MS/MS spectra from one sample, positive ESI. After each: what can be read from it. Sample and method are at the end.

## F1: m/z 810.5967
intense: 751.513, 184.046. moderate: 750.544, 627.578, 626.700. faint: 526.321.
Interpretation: Ion formula probably C46H85NO8P+. tR 1239 s.

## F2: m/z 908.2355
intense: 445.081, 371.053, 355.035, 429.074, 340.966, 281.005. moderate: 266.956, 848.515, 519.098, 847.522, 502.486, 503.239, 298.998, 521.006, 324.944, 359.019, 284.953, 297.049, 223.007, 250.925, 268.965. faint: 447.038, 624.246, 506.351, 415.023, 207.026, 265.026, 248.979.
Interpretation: Reads as siloxane background ion. This scan alone may not settle the call. Estimated probability 0.93. tR 1244 s.

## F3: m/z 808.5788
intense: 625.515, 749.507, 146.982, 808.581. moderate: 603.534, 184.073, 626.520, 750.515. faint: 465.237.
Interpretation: Ion formula C44H84NNaO8P+; adduct and structure open. Likely class: Glycerophospholipids. Estimated probability 0.95. tR 1251 s.
Fragment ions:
  146.982: C2H5NaO4P+
  749.507: C41H75NaO8P+
  808.581: C44H84NNaO8P+ (precursor)

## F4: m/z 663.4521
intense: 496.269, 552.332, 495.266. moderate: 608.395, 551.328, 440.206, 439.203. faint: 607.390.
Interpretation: [M+H]+ of C42H63O4P, probably Tris(2,4-di-tert-butylphenyl)phosphate, CC(C)(C)c1ccc(OP(=O)(Oc2ccc(C(C)(C)C)cc2C(C)(C)C)Oc2ccc(C(C)(C)C)cc2C(C)(C)C)c(C(C)(C)C)c1. tR 1256 s.

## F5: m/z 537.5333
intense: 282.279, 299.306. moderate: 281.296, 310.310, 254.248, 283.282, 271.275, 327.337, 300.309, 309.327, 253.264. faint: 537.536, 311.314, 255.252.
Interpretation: [M+H]+ of C34H68N2O2; a weak lead is N-[2-(hexadecanoylamino)ethyl]hexadecanamide, CCCCCCCCCCCCCCCC(=O)NCCNC(=O)CCCCCCCCCCCCCCC or something close to it. Likely class: Fatty Acyls. Estimated probability 0.57. tR 1270 s.
Candidates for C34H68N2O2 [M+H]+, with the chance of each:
  N-[2-(hexadecanoylamino)ethyl]hexadecanamide, CCCCCCCCCCCCCCCC(=O)NCCNC(=O)CCCCCCCCCCCCCCC, p=57%
  CCCCCCCCCCCCCCCCCC(=O)NCCNC(=O)CCCCCCCCCCCCC (in silico), p=4%
  other, p=39%
Fragment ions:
  253.264: C16H33N2+
  254.248: C16H32NO+
  271.275: C16H35N2O+
  281.296: C18H37N2+
  282.279: C18H36NO+
  299.306: C18H39N2O+
  309.327: C20H41N2+
  310.310: C20H40NO+
  327.337: C20H43N2O+
  537.536: C34H69N2O2+ (precursor)

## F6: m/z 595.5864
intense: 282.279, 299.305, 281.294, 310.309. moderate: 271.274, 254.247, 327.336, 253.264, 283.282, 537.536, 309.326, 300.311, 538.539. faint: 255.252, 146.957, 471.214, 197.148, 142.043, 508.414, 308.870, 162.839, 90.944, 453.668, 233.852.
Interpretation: Tentative formulas, best first: C36H75N4O2+ 0.30. tR 1273 s.

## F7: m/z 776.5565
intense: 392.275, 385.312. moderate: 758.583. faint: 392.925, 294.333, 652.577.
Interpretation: Ion formula probably C45H79NO7P+. This scan alone may not settle the call. tR 1277 s.

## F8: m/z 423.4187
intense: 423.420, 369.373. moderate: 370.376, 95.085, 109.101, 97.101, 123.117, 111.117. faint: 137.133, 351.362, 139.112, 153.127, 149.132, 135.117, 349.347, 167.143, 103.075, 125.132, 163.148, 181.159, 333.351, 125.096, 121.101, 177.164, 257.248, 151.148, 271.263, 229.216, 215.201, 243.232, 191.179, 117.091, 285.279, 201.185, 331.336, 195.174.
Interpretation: Tentative formulas, best first: C28H55O2+ 0.90. If right, neutral C28H54O2, [M+H]+. If C28H55O2+: peaks explained: 369.373 C24H49O2+, 351.362 C24H47O+, 349.347 C24H45O+, 167.143 C11H19O+, 153.127 C10H17O+, 149.132 C11H17+, 139.112 C9H15O+, 137.133 C10H17+, 135.117 C10H15+, 123.117 C9H15+, 111.117 C8H15+, 109.101 C8H13+, 97.101 C7H13+, 95.085 C7H11+. tR 1287 s.

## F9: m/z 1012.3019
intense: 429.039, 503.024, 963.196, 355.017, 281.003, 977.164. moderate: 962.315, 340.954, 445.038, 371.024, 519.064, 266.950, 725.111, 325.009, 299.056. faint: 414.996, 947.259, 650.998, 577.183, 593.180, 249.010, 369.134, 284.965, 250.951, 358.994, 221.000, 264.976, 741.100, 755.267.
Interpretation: Reads as siloxane background ion. This scan alone may not settle the call. Estimated probability 0.93. tR 1291 s.

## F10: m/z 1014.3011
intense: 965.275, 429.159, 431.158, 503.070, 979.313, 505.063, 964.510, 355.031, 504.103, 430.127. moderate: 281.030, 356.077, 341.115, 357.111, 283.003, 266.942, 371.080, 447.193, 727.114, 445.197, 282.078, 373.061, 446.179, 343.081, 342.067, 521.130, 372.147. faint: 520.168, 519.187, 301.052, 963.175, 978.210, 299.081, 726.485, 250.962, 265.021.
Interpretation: Reads as siloxane background ion. This scan alone may not settle the call. Estimated probability 0.93. tR 1291 s.

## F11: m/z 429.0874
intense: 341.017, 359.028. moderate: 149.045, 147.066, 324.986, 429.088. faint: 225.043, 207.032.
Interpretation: Reads as siloxane background ion. Estimated probability 0.95. tR 1293 s.

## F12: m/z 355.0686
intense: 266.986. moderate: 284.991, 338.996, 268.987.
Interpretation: Reads as siloxane background ion. This scan alone may not settle the call. Estimated probability 0.93. tR 1295 s.

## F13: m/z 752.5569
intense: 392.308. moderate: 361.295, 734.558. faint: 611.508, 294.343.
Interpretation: Ion formula probably C43H79NO7P+. Estimated probability 0.50. tR 1299 s.

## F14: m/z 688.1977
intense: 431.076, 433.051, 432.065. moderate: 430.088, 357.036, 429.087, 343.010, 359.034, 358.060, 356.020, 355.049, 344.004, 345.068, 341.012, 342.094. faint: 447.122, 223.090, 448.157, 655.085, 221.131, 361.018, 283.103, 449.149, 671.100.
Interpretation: Tentative formulas, best first: C34H35NNaO13+ 0.16. tR 1299 s.

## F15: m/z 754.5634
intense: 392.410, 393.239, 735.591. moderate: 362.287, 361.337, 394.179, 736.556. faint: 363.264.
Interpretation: Ion formula probably C43H79NO7P+. What was isolated is the M+2 isotope of that ion. tR 1302 s.

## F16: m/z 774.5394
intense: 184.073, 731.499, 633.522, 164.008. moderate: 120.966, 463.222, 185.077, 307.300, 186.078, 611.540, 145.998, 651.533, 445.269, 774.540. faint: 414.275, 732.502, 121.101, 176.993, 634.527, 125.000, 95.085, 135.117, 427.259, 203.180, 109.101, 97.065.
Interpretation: Ion formula probably C43H78NNaO7P+. Likely class: Glycerophospholipids. This scan alone may not settle the call. Estimated probability 0.76. tR 1302 s.
Fragment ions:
  145.998: C2H6NNaO3P+
  164.008: C2H8NNaO4P+
  307.300: C21H39O+
  463.222: C23H37NaO6P+
  611.540: C41H71O3+
  731.499: C41H73NaO7P+
  774.540: C43H78NNaO7P+ (precursor)

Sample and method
Source: Homo sapiens
Preparation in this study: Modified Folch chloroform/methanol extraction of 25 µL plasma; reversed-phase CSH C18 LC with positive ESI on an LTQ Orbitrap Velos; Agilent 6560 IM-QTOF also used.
Extract: modified Folch chloroform/methanol
Material: plasma
Method: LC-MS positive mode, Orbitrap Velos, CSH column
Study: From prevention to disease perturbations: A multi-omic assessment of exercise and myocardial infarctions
